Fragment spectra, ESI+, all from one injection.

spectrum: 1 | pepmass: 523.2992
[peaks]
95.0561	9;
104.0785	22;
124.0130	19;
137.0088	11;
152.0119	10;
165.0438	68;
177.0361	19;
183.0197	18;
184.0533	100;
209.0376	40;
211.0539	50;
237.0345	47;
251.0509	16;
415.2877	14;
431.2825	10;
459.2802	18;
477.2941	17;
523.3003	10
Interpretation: Losses from the precursor: CH2O2 to 477.2941, CH2O2 + H2O to 459.2802. Elutes at 5.5 min.

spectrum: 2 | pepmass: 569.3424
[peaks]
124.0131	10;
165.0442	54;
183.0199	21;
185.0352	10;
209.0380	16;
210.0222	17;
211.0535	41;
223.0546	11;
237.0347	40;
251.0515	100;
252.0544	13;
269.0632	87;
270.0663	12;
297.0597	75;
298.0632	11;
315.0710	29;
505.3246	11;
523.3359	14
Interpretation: Losses from the precursor: CH2O2 to 523.3359, CH2O2 + H2O to 505.3246. Elutes at 5.5 min.

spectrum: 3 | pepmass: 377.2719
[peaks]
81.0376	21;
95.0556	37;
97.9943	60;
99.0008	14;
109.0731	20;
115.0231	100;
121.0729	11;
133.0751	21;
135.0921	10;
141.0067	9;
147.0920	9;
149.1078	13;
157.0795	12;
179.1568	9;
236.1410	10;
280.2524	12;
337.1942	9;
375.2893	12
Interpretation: Small ions: 147.0920 C9H11N2+, 135.0921 C8H11N2+, 133.0751 C8H9N2+. Elutes at 5.6 min.

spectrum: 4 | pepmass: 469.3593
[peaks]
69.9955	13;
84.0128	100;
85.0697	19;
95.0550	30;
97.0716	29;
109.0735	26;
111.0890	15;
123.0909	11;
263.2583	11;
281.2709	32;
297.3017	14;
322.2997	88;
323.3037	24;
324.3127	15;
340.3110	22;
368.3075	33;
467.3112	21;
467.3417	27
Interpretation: Small ions: 123.0909 C7H11N2+. Elutes at 5.6 min.

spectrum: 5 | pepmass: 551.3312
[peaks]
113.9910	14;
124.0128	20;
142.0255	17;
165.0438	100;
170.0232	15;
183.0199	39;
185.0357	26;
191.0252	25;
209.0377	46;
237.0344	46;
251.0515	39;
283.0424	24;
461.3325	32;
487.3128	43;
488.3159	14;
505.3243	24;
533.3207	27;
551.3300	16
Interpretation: Losses from the precursor: H2O to 533.3207, CH2O2 to 505.3243, CH2O2 + H2O to 487.3128. Elutes at 5.6 min.

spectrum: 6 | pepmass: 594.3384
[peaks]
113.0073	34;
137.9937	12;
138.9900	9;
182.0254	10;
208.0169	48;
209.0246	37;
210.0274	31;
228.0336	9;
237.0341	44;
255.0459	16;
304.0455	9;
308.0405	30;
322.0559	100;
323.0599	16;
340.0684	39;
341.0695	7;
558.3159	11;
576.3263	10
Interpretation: Losses from the precursor: H2O to 576.3263, 2 H2O to 558.3159. Elutes at 5.6 min.

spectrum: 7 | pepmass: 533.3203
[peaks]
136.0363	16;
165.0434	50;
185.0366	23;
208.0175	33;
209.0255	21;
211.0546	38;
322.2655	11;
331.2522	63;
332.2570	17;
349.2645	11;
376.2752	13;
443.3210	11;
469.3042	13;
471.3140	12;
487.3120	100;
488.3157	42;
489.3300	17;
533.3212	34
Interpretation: Losses from the precursor: CO2 to 489.3300, CH2O2 to 487.3120, CH2O2 + H2O to 469.3042. Elutes at 5.6 min.

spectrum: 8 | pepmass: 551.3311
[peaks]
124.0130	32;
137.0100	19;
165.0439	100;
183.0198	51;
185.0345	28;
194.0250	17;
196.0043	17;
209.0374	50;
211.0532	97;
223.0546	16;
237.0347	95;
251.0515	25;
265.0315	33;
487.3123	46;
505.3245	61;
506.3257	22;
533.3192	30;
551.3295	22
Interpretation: Losses from the precursor: H2O to 533.3192, CH2O2 to 505.3245, CH2O2 + H2O to 487.3123. Elutes at 5.6 min.

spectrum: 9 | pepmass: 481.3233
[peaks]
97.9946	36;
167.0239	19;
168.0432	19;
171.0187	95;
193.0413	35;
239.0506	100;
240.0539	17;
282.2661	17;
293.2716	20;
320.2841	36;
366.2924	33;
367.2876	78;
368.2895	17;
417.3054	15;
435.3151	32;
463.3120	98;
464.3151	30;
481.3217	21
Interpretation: Losses from the precursor: H2O to 463.3120, CH2O2 to 435.3151, CH2O2 + H2O to 417.3054. Elutes at 5.7 min.

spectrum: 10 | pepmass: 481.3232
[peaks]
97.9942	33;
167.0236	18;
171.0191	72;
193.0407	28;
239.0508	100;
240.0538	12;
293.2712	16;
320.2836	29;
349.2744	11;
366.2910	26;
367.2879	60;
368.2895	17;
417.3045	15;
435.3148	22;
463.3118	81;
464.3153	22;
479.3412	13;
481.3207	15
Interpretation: Losses from the precursor: H2O to 463.3118, CH2O2 to 435.3148, CH2O2 + H2O to 417.3045. Ranked ion formulas (unconfirmed): C25H45N4O3S+ (89% of fragment height). Elutes at 5.7 min.

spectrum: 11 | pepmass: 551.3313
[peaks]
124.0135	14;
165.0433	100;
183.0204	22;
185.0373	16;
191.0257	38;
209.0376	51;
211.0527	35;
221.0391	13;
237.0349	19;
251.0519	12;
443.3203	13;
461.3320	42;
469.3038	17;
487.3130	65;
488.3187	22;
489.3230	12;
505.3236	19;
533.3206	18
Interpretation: Losses from the precursor: H2O to 533.3206, CH2O2 to 505.3236, CH2O2 + H2O to 487.3130. Elutes at 5.7 min.

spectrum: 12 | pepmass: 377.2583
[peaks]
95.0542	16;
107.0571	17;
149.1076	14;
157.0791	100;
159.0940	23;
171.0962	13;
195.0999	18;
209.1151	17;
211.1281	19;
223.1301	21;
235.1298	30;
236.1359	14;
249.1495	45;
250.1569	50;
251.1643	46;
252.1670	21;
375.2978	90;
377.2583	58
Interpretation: Small ions: 149.1076 C9H13N2+. Elutes at 5.7 min.

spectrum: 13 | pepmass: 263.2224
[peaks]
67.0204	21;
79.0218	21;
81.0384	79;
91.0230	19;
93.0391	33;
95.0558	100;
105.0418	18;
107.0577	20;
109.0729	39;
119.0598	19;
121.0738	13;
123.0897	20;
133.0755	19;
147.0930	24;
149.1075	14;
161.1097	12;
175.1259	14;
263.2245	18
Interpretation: Small ions: 149.1075 C9H13N2+, 133.0755 C8H9N2+, 119.0598 C7H7N2+. Elutes at 5.8 min.

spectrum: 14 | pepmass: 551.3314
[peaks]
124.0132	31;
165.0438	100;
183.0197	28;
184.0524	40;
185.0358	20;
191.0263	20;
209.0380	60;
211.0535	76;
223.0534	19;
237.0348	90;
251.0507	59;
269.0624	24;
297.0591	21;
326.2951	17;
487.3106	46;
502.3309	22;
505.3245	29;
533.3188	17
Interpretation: Losses from the precursor: H2O to 533.3188, CH2O2 to 505.3245. Elutes at 5.8 min.

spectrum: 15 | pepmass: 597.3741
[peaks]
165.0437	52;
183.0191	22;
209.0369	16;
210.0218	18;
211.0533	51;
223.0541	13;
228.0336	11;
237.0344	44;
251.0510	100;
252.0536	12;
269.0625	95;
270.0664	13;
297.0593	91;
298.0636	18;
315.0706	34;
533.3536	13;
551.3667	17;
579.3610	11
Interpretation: Losses from the precursor: H2O to 579.3610, CH2O2 to 551.3667. Elutes at 6.0 min.

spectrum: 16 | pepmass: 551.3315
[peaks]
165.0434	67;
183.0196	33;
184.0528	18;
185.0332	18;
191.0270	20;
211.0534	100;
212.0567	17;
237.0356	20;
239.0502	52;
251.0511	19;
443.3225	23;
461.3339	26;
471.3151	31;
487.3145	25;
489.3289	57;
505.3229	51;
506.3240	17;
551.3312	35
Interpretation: Losses from the precursor: CH2O2 to 505.3229, CH2O2 + H2O to 487.3145. Elutes at 6.0 min.

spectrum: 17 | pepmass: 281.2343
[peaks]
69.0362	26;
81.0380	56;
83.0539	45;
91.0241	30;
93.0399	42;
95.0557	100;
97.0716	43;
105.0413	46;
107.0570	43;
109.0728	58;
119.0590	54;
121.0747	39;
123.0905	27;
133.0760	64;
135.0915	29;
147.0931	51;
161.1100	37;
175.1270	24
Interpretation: Small ions: 135.0915 C8H11N2+. Elutes at 6.0 min.

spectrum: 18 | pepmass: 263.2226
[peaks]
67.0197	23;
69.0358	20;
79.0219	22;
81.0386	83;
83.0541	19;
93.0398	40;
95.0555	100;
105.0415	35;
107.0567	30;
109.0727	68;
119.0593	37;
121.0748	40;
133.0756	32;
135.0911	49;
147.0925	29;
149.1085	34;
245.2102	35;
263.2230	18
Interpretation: Best ion formula, uncertain: C14H31O4+. Possibly formed in the source. Much of the strong signal is not assigned to this ion. Elutes at 6.0 min.

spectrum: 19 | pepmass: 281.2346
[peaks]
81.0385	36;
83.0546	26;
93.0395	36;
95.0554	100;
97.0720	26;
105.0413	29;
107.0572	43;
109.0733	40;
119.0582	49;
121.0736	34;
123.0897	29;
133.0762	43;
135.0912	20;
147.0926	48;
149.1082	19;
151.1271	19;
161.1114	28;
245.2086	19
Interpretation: Small ions: 135.0912 C8H11N2+. Elutes at 6.1 min.

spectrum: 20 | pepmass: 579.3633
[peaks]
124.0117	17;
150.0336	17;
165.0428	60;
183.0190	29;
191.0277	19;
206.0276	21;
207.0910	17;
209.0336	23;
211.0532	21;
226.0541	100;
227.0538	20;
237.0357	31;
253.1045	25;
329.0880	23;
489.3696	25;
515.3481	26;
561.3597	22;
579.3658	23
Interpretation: Losses from the precursor: CH2O2 + H2O to 515.3481. Elutes at 6.1 min.

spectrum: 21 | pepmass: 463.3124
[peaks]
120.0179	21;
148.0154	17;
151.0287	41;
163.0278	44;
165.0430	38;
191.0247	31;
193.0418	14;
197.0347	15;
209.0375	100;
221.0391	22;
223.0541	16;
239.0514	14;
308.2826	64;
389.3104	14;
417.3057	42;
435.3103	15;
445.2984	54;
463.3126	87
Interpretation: Losses from the precursor: CH2O2 to 417.3057, C2H2O3 to 389.3104. Elutes at 6.2 min.

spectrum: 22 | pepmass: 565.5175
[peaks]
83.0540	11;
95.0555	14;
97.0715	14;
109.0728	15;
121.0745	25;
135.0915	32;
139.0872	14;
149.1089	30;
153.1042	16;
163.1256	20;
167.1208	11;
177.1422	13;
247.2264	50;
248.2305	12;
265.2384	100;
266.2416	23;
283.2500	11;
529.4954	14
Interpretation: Losses from the precursor: 2 H2O to 529.4954. Small ions: 139.0872 C7H11N2O+, 135.0915 C8H11N2+. Elutes at 6.3 min.

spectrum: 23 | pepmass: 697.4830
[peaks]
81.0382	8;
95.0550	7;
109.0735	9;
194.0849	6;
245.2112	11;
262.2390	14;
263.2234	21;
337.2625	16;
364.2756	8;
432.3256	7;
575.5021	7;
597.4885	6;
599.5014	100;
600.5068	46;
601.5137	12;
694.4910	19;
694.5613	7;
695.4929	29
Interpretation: Ion C39H70O8P+, likely [M+H]+ of C39H69O8P; structure open. Elutes at 6.4 min.

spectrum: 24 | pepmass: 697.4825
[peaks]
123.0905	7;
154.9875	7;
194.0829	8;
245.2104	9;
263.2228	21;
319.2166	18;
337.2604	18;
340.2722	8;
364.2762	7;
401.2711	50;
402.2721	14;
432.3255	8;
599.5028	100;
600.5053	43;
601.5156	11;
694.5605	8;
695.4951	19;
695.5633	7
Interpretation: Ion C39H70O8P+, likely [M+H]+ of C39H69O8P; structure open. Elutes at 6.5 min.

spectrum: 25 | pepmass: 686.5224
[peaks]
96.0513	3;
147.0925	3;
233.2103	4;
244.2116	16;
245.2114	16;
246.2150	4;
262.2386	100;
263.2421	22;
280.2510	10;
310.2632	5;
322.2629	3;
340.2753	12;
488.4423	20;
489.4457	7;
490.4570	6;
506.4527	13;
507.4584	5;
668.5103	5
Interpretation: Likely the lipid HexCer 32:2;O3 (C38H71NO9, [M+H]+). Elutes at 6.5 min.
Annotated peaks: 668.5103 = C38H70NO8+ loss of H2O; 340.2753 = C24H36O+•; 262.2386 = C14H32NO3+; 245.2114 = C14H29O3+

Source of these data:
Species: Amanita gemmata
Instrument: impact HD
Extract: methanol
Setting: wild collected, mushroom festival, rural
Material: mushroom fruiting body tissue
Study: Mount Pisgah Mushrooms 2019 Samples
